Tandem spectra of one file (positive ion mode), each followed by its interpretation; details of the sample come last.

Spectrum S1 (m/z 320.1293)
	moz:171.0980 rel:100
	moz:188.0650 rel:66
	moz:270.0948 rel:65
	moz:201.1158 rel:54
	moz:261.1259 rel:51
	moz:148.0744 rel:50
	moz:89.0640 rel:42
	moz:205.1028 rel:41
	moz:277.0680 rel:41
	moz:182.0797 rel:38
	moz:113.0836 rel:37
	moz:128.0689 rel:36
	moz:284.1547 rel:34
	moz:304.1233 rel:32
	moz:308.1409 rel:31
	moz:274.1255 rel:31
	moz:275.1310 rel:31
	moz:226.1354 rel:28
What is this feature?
Losses from the precursor: HCl to 284.1547, CH2O2 to 274.1255. Eluted at 128 s.

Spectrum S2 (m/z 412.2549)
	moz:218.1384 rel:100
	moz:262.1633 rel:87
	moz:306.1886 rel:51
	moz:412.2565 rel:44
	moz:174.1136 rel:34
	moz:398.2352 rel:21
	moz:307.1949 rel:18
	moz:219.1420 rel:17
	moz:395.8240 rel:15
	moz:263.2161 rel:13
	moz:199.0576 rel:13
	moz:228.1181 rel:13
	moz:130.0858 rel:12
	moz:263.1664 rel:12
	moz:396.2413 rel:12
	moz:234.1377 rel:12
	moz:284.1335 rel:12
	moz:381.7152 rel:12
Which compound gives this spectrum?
Best ion formula, uncertain: C18H38NO9+. Another ion of the same compound would help confirm this. Eluted at 148 s.
Fragment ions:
- 412.2565 C18H38NO9+ (precursor)
- 398.2352 C17H36NO9+ (loss of CH2)
- 306.1886 C14H28NO6+
- 284.1335 C10H22NO8+
- 262.1633 C12H24NO5+
- 218.1384 C10H20NO4+
- 199.0576 C9H11O5+
- 174.1136 C8H16NO3+
- 130.0858 C6H12NO2+

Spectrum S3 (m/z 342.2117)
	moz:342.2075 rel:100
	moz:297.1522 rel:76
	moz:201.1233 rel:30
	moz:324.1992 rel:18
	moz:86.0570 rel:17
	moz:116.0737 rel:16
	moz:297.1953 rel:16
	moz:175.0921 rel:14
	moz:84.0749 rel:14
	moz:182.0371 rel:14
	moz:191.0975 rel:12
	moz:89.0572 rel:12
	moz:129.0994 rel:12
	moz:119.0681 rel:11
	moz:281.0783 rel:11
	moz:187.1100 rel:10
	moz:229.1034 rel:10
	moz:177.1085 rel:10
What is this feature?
Losses from the precursor: H2O to 324.1992, C2H7N to 297.1522. Eluted at 131 s.

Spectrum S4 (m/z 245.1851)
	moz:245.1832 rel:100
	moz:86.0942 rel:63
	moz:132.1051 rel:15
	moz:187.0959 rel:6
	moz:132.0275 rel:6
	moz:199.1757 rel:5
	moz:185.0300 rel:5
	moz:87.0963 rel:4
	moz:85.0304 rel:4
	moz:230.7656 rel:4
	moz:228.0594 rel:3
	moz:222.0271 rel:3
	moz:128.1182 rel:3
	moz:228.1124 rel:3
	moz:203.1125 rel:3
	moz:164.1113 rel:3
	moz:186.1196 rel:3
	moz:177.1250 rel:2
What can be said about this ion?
The ion is C12H25N2O3+. A better scan would help confirm this. Eluted at 126 s.

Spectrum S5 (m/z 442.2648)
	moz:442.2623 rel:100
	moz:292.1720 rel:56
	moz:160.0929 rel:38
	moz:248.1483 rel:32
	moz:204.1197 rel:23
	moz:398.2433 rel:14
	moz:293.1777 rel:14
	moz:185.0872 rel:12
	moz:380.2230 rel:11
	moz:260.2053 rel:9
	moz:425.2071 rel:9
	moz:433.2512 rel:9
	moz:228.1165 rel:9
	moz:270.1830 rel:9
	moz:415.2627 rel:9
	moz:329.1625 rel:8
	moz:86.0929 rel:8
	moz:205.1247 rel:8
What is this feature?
Best ion formula, uncertain: C19H40NO10+. A better scan would help confirm this. Eluted at 148 s.

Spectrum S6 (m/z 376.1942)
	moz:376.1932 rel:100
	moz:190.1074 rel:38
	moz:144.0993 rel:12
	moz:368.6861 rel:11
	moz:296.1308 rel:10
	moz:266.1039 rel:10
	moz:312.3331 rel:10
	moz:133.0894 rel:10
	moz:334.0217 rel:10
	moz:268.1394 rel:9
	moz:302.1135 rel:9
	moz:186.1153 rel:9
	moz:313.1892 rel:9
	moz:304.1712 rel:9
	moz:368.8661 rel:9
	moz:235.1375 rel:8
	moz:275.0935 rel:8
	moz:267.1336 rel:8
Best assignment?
Best ion formula, uncertain: C15H31NNaO8+. Another ion of the same compound would help confirm this. Eluted at 126 s.

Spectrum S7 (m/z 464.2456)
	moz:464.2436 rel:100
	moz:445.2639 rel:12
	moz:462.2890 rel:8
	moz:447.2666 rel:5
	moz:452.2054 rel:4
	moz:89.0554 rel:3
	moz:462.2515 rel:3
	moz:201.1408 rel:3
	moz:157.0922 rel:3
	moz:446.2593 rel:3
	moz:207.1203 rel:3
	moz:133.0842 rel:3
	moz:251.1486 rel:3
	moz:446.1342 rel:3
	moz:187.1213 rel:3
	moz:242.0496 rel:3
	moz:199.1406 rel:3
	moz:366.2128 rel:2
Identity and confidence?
Best ion formula, uncertain: C19H39NNaO10+. Another ion of the same compound would help confirm this. Eluted at 148 s.

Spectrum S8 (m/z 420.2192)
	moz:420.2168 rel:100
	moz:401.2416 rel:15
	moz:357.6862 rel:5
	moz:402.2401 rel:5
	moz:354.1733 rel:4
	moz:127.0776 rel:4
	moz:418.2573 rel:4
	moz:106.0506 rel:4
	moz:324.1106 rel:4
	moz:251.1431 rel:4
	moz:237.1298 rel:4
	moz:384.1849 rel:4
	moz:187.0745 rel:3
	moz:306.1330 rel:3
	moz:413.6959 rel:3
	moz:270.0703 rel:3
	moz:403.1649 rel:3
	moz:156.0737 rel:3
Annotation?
Best ion formula, uncertain: C17H35NNaO9+. Another ion of the same compound would help confirm this. Eluted at 142 s.

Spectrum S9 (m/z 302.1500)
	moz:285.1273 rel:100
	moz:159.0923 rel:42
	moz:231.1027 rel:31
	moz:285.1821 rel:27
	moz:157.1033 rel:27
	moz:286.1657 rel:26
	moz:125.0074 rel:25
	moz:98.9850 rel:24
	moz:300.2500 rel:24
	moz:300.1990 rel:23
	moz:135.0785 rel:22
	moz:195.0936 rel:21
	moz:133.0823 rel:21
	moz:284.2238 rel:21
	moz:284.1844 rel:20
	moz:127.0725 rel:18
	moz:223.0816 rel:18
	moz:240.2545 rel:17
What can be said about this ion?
Formula candidates: C14H25NO4P+, score 0.35; C11H25N3NaO3S+, score 0.11; C13H24N3O3S+, score 0.10. Eluted at 151 s.

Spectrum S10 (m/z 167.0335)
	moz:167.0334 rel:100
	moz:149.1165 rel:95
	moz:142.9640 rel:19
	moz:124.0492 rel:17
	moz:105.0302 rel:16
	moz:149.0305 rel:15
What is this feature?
Best ion formula, uncertain: C8H7O4+. A better scan would help confirm this. Much of the strong signal is not assigned to this ion. Eluted at 131 s.

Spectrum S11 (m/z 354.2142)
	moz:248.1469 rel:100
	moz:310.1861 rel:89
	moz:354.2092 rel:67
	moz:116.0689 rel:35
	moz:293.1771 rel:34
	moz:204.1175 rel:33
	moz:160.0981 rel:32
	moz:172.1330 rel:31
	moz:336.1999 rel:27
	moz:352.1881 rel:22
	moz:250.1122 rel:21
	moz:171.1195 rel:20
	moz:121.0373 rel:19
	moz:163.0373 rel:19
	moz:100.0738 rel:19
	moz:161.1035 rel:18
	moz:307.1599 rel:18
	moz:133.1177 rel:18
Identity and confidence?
Ion C15H32NO8+, likely [M+H]+ of C15H31NO8; structure open. A better scan would help confirm this. Eluted at 132 s.
Fragment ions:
- 354.2092 C15H32NO8+ (precursor)
- 336.1999 C15H30NO7+ (loss of H2O)
- 310.1861 C13H28NO7+ (loss of C2H4O)
- 248.1469 C11H22NO5+
- 172.1330 C9H18NO2+
- 163.0373 C9H7O3+
- 160.0981 C7H14NO3+
- 116.0689 C5H10NO2+
- 100.0738 C5H10NO+

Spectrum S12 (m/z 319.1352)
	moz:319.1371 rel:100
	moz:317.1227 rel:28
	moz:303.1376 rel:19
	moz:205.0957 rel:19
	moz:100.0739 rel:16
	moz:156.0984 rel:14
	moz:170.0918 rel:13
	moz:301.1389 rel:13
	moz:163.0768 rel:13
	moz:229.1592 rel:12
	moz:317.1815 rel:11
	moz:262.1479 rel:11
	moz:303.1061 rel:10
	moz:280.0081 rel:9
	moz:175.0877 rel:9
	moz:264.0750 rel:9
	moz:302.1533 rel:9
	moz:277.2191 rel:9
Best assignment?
Best ion formula, uncertain: C12H24NaO8+. Another ion of the same compound would help confirm this. Eluted at 125 s.

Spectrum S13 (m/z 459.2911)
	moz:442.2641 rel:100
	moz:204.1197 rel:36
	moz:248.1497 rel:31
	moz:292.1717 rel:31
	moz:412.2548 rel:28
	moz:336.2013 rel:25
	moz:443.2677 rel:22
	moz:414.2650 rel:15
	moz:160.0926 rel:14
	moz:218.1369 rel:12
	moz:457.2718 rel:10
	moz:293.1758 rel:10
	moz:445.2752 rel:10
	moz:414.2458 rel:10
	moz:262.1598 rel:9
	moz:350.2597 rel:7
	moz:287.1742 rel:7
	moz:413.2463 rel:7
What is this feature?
Best ion formula, uncertain: C19H43N2O10+. Another ion of the same compound would help confirm this. Eluted at 148 s.
Fragment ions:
- 445.2752 C18H41N2O10+ (loss of CH2)
- 442.2641 C19H40NO10+ (loss of NH3)
- 414.2650 C18H40NO9+ (loss of CH3NO)
- 413.2463 C17H37N2O9+ (loss of C2H6O)
- 412.2548 C18H38NO9+ (loss of CH5NO)
- 248.1497 C11H22NO5+
- 218.1369 C10H20NO4+

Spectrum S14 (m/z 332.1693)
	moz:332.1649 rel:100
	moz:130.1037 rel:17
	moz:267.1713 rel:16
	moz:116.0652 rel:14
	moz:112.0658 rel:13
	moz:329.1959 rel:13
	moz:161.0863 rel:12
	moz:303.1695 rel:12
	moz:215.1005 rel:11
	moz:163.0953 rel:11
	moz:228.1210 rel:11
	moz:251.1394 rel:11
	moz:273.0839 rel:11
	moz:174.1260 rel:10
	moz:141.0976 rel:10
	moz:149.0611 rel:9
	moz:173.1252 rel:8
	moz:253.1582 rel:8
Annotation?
Best ion formula, uncertain: C13H27NNaO7+. Another ion of the same compound would help confirm this. Eluted at 132 s.

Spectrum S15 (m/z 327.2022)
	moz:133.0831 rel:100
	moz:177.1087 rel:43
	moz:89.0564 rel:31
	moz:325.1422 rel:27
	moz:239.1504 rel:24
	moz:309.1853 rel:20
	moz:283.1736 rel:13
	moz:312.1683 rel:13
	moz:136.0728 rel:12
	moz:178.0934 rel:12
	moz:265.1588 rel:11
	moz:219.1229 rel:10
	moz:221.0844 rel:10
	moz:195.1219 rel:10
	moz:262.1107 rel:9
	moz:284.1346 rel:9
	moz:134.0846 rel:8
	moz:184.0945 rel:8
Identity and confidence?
The ion is C14H31O8+. Eluted at 136 s.

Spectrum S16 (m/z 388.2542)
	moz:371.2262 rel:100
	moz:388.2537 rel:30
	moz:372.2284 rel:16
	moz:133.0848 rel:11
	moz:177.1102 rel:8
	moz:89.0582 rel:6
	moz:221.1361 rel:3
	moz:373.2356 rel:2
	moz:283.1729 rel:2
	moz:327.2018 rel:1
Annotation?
Likely Octaethylene glycol, OCCOCCOCCOCCOCCOCCOCCOCCO (C16H34O9, [M+NH4]+). Likely class: Organooxygen compounds. Eluted at 147 s.
Fragment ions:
- 388.2537 C16H38NO9+ (precursor)
- 371.2262 C16H35O9+ (loss of NH3)
- 177.1102 C8H17O4+ (*CCOCCOCCOCCO)
- 133.0848 C6H13O3+ (*CCOCCOCCO)
- 89.0582 C4H9O2+ (*CCOCCO)
Structure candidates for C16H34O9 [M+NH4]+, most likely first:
- 0.89 Octaethylene glycol, OCCOCCOCCOCCOCCOCCOCCOCCO
- 0.11 other

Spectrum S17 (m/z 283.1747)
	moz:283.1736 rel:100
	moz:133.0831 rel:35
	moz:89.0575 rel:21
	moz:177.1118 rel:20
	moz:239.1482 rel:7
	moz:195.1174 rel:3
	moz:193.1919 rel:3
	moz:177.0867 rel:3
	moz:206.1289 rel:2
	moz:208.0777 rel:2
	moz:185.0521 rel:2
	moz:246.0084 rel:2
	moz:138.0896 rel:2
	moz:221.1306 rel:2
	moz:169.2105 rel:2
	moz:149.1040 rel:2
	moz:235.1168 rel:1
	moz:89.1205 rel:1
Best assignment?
The ion is C12H27O7+. A better scan would help confirm this. Eluted at 129 s.

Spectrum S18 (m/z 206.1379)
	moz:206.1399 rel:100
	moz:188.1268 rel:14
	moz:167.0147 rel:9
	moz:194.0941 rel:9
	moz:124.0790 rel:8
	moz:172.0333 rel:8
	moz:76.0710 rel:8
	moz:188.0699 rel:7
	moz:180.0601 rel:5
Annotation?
Tentatively Dexpanthenol, CC(C)(CO)C(O)C(=O)NCCCO (C9H19NO4, [M+H]+). Eluted at 128 s.

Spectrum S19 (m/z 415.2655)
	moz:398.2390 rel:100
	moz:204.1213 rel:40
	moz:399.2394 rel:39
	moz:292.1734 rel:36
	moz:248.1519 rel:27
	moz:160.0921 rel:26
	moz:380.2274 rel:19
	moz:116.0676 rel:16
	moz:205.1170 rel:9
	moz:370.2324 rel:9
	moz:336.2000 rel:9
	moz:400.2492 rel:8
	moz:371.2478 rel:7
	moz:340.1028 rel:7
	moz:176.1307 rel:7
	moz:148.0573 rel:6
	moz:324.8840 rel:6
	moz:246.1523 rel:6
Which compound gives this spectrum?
Best ion formula, uncertain: C17H39N2O9+. Another ion of the same compound would help confirm this. Eluted at 143 s.
Fragment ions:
- 398.2390 C17H36NO9+ (loss of NH3)
- 380.2274 C17H34NO8+ (loss of H2O + NH3)
- 336.2000 C15H30NO7+ (loss of C2H9NO2)
- 205.1170 C8H17N2O4+
- 204.1213 C9H18NO4+

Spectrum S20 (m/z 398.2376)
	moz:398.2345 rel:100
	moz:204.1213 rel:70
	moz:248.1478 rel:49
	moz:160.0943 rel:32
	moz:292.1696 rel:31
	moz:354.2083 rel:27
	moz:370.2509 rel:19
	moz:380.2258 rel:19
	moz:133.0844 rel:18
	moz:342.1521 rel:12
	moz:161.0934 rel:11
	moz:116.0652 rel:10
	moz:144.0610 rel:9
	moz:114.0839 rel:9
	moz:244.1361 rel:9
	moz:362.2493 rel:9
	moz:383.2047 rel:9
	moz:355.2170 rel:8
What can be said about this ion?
The ion is C17H36NO9+. A better scan would help confirm this. Eluted at 142 s.

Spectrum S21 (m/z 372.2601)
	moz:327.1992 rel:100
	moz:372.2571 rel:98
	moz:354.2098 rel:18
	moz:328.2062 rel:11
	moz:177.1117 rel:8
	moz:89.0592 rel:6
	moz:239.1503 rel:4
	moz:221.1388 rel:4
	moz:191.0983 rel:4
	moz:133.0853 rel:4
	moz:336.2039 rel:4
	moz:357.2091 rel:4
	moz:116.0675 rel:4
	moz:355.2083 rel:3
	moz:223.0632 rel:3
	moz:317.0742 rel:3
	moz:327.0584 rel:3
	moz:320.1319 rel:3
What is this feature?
Losses from the precursor: C2H7N to 327.1992. Low-mass fragments fit 89.0592 C4H9O2+. Eluted at 135 s.

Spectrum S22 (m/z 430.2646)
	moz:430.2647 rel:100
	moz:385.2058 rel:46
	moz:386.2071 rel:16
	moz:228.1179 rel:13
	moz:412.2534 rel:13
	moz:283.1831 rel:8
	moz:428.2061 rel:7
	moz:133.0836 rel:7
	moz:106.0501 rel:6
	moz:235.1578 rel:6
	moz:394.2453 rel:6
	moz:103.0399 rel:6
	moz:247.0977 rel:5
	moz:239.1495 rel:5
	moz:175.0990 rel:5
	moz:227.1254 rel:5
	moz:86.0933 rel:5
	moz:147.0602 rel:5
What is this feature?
Losses from the precursor: H2O to 412.2534, 2 H2O to 394.2453, C2H7N to 385.2058. Eluted at 150 s.

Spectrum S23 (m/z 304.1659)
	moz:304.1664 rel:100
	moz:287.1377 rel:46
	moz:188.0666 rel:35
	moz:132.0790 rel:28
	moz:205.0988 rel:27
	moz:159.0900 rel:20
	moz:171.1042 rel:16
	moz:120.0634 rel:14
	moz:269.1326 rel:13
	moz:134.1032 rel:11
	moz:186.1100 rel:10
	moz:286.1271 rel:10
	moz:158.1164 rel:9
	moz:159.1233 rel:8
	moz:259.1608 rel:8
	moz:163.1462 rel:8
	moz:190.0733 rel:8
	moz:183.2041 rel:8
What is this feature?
Likely Val-trp, CC(C)C(N)C(=O)NC(Cc1c[nH]c2ccccc12)C(=O)O or a close isomer (C16H21N3O3, [M+H]+). Likely class: Carboxylic acids and derivatives. Eluted at 142 s.
Fragment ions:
- 304.1664 C16H22N3O3+ (precursor)
- 287.1377 C16H19N2O3+ (loss of NH3)
- 205.0988 C11H13N2O2+ (loss of C5H9NO)
- 163.1462 C12H19+
- 159.0900 C10H11N2+
- 158.1164 C8H16NO2+
- 132.0790 C9H10N+
- 120.0634 C4H10NO3+
Structure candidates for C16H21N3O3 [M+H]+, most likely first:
- 0.20 2-(2-aminopentanoylamino)-3-(1H-indol-3-yl)propanoic acid, CCCC(N)C(=O)NC(Cc1c[nH]c2ccccc12)C(=O)O
- 0.08 Val-trp, CC(C)C(N)C(=O)NC(Cc1c[nH]c2ccccc12)C(=O)O
- 0.04 tryptophylvaline, CC(C)C(NC(=O)C(N)Cc1c[nH]c2ccccc12)C(=O)O
- 0.04 CC(CN)CC(=O)NC(Cc1c[nH]c2ccccc12)C(=O)O (in silico)
- 0.64 other

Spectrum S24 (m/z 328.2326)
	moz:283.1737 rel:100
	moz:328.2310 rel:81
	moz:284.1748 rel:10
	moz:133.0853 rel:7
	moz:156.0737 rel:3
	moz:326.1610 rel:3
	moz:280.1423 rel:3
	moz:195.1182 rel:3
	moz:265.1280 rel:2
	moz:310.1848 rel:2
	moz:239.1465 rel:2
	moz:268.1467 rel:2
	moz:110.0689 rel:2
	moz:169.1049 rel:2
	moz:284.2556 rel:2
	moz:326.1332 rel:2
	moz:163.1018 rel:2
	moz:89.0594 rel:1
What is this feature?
Tentatively CCOCCOCCOCCOCCOCCOCCO (C14H30O7, [M+NH4]+). Likely class: Organooxygen compounds. A better scan would help confirm this. Eluted at 129 s.
Fragment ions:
- 328.2310 C14H34NO7+ (precursor)
- 283.1737 C12H27O7+ (loss of C2H7N)
- 133.0853 C6H13O3+
Structure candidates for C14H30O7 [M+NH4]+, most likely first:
- 0.57 CCOCCOCCOCCOCCOCCOCCO
- 0.43 other

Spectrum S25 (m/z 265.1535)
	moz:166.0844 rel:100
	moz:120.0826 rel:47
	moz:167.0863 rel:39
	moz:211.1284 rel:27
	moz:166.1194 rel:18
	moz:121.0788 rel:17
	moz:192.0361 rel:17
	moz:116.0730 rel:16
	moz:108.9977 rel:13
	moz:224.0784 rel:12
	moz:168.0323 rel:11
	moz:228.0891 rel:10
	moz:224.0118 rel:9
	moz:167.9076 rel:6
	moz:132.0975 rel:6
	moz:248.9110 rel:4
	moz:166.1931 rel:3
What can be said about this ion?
The ion is C14H21N2O3+. A better scan would help confirm this. Eluted at 131 s.

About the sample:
Organism: Homo sapiens
Instrument: maXis
Preparation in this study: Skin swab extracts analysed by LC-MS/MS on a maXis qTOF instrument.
This injection: material: skin swab extract
Study: skin swabs
